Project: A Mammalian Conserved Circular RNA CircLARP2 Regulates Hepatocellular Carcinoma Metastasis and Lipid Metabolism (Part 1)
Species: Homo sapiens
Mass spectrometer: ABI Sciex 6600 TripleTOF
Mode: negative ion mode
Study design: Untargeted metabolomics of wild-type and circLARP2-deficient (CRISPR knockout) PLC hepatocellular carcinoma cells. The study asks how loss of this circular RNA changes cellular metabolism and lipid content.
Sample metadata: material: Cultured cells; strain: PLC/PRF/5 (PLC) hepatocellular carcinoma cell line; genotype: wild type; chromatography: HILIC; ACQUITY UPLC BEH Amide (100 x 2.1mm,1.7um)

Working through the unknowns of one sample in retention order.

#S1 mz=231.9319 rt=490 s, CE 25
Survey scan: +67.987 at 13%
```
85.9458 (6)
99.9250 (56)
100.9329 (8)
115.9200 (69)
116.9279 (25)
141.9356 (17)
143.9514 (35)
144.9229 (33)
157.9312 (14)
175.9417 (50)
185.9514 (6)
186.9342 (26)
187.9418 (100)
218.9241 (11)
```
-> Likely inorganic or metal-containing ion. Estimated probability 0.80.

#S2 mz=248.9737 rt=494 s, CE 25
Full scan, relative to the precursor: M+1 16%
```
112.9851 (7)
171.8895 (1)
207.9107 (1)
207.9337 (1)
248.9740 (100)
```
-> Likely inorganic or metal-containing ion. Estimated probability 0.65.

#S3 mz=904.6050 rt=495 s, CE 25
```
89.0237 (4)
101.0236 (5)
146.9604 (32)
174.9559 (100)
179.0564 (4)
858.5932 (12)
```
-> Ion formula C47H86NO15-; adduct and structure open. This scan alone may not settle the call. Some main peaks are unassigned, so the spectrum may be mixed. The spectrum may be mixed.

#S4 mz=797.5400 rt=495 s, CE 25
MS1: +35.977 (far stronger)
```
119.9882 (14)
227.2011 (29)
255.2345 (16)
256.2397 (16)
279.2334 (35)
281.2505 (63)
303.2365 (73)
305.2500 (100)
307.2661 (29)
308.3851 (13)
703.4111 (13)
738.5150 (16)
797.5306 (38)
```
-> Likely formula C44H79O10P ([M-H]-, ion C44H78O10P-). Likely class: Glycerophospholipids. Estimated probability 0.92.

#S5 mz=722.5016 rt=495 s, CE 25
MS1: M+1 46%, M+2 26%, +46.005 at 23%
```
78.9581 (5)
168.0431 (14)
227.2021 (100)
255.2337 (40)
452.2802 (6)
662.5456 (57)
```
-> A weak lead: PC 28:0, C36H72NO8P, [M+HCOO]-. Estimated probability 0.61.

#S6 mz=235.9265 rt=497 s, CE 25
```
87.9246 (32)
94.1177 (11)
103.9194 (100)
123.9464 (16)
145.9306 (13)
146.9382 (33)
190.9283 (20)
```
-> Likely inorganic or metal-containing ion. Estimated probability 0.80.

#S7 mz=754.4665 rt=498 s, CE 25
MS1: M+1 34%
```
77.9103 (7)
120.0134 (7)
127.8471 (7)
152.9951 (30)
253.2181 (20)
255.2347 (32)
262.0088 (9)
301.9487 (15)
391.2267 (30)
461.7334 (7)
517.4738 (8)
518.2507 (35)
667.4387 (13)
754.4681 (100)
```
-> A weak lead: PS 32:1, C38H72NO10P, [M+Na-2H]-. Another ion of the same compound would help confirm this. Estimated probability 0.54.

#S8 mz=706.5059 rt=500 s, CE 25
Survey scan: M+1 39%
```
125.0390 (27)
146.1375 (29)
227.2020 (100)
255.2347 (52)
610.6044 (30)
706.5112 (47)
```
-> A weak lead: PE 32:0;O, C37H74NO9P, [M-H]-. Estimated probability 0.60.

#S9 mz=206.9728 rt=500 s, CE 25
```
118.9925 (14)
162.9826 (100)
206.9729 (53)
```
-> Likely inorganic or metal-containing ion. Estimated probability 0.80.

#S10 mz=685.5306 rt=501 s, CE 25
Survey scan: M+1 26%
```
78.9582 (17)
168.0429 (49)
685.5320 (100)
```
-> Likely formula C38H75N2O6P ([M-H]-, ion C38H74N2O6P-). This scan alone may not settle the call. Estimated probability 0.75.

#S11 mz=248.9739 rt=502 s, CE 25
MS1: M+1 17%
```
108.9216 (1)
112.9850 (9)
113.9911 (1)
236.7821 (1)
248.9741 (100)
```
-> Likely inorganic or metal-containing ion. Estimated probability 0.65.

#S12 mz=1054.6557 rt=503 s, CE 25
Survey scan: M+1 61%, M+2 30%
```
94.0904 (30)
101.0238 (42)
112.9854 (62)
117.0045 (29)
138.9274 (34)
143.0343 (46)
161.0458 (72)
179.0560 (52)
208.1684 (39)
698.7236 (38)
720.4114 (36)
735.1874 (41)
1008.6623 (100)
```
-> Ion formula probably C52H96NO20-.

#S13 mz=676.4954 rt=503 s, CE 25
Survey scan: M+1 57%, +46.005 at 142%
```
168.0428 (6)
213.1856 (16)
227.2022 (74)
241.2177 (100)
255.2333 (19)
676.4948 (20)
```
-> Likely formula C36H72NO8P ([M-H]-, ion C36H71NO8P-). Likely class: Glycerophospholipids. Estimated probability 1.00.
Possible structures for C36H72NO8P [M-H]- (probability): CCCCCCCCCCCCCCC(=O)OC(COC(=O)CCCCCCCCCCCCC)COP(=O)(O)OCCN(C)C, p=13%; CCCCCCCCCCCCCCC(=O)OCC(COP(=O)(O)OCCN(C)C)OC(=O)CCCCCCCCCCCCC, p=12%; not listed, p=75%

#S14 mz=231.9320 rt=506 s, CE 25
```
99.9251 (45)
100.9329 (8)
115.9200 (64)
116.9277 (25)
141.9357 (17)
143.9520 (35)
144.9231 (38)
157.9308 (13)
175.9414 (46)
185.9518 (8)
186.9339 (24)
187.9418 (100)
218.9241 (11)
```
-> Likely inorganic or metal-containing ion. Estimated probability 0.80.

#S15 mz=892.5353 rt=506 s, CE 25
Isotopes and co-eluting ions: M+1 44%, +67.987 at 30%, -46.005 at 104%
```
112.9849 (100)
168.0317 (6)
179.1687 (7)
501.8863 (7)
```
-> Ion formula probably C46H80NNaO12P-. Another ion of the same compound would help confirm this.

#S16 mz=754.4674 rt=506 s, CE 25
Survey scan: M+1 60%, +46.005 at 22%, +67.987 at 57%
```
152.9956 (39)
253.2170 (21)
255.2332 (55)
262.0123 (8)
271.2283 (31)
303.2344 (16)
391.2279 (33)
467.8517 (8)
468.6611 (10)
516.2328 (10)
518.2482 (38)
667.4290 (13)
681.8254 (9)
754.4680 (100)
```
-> A weak lead: PS 32:1, C38H72NO10P, [M+Na-2H]-. Another ion of the same compound would help confirm this. Estimated probability 0.55.

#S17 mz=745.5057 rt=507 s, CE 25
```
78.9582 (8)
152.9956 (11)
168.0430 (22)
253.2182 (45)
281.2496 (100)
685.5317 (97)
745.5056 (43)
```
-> Ion formula probably C40H74O10P-. The spectrum may be mixed.

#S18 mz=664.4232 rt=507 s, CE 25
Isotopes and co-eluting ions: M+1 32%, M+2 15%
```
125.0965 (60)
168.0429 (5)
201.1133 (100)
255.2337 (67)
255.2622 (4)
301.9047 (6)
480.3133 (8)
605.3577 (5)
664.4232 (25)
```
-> Likely formula C33H64NO10P ([M-H]-, ion C33H63NO10P-). Likely class: Glycerophospholipids. Estimated probability 0.99.

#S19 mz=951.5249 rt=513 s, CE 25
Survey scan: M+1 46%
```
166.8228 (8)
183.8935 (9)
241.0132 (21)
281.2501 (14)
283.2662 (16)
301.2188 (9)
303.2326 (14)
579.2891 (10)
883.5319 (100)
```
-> A weak lead: PI 38:5, C47H81O13P, [M-H+HCOONa]-. Another ion of the same compound would help confirm this. Estimated probability 0.55.

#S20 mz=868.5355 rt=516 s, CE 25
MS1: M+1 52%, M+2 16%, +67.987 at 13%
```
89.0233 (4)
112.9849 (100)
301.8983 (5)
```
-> Ion formula C44H80NNaO12P-; adduct and structure open. Another ion of the same compound would help confirm this.

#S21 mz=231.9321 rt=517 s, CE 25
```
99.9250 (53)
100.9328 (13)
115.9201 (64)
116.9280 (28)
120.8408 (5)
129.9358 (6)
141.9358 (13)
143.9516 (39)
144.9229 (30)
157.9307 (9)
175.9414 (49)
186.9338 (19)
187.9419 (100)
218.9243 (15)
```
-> Likely inorganic or metal-containing ion. Estimated probability 0.80.

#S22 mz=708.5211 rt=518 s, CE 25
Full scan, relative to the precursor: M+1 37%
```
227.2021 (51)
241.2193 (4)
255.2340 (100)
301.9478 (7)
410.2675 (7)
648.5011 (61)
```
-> A weak lead: PC O-28:0, C36H74NO7P, [M+HCOO]-. Estimated probability 0.54.

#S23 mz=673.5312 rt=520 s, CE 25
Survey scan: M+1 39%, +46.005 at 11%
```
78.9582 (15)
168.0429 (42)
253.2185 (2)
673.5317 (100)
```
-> Likely formula C37H75N2O6P ([M-H]-, ion C37H74N2O6P-). Estimated probability 0.91.

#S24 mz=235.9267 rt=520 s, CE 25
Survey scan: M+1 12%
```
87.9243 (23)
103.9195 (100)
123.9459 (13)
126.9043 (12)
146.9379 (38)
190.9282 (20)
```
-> Likely inorganic or metal-containing ion. Estimated probability 0.80.

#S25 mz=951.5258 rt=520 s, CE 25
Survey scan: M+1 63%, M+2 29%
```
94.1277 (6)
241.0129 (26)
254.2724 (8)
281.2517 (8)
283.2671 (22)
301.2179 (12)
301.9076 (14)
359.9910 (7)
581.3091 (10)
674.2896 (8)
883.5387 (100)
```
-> A weak lead: PI 38:5, C47H81O13P, [M-H+HCOONa]-. Another ion of the same compound would help confirm this. Estimated probability 0.51.

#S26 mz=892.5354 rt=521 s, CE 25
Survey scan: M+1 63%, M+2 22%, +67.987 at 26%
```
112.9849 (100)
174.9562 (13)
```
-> Ion formula C46H80NNaO12P-; adduct and structure open. Another ion of the same compound would help confirm this.

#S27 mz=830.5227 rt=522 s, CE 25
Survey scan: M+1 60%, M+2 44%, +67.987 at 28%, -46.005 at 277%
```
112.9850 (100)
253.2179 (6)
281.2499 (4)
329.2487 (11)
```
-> Ion formula probably C43H77NO12P-. Another ion of the same compound would help confirm this. Some main peaks are unassigned, so the spectrum may be mixed.

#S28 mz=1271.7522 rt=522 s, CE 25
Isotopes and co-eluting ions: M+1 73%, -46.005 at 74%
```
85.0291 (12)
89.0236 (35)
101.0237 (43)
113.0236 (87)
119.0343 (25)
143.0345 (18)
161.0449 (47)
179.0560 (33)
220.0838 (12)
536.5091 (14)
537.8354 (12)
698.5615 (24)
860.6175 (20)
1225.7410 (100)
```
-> Ion formula C61H111N2O25-; adduct and structure open.

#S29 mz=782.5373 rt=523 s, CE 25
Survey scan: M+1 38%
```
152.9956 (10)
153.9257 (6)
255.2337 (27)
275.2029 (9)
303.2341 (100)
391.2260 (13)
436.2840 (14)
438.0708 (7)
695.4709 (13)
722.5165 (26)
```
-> Precursor loses C2H4O2 to 722.5165. Ion formula probably C43H77NO9P-. Likely class: Glycerophospholipids. Estimated probability 0.78.
